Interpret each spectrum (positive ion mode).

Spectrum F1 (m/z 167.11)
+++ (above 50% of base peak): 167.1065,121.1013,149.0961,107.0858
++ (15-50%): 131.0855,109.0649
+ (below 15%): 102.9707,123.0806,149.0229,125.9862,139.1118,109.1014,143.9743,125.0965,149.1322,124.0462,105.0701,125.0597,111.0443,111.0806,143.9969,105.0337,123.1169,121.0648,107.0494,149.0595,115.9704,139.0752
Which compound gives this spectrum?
Not annotated. tR 2.9 min.

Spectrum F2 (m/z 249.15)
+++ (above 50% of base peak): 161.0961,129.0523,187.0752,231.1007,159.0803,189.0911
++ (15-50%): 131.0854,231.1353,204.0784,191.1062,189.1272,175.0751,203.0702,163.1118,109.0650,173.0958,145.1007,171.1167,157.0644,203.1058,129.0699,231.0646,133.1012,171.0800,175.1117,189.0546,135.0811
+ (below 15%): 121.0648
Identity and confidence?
Low-mass fragments fit 171.1167 C13H15+, 163.1118 C11H15O+, 145.1007 C11H13+, 133.1012 C10H13+, 131.0854 C10H11+, 129.0699 C10H9+, 121.0648 C8H9O+, 109.0650 C7H9O+. tR 2.9 min.

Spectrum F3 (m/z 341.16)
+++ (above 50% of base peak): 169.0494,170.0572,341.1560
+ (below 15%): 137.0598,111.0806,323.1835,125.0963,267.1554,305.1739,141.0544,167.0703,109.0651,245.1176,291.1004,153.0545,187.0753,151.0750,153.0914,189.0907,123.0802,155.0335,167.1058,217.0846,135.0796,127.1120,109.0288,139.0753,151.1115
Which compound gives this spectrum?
Low-mass fragments fit 169.0494 C8H9O4+, 167.0703 C9H11O3+, 153.0914 C9H13O2+, 153.0545 C8H9O3+, 141.0544 C7H9O3+, 137.0598 C8H9O2+, 125.0963 C8H13O+, 123.0802 C8H11O+, 111.0806 C7H11O+, 109.0651 C7H9O+. tR 2.9 min.

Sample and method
Organisms in the study include: Homo sapiens, Felis catus
Instrument: qExactive
Extract: 70% methanol swab extract
Method: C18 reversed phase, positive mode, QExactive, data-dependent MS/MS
Study: Fermentation Festival Samples GNPS
Accession: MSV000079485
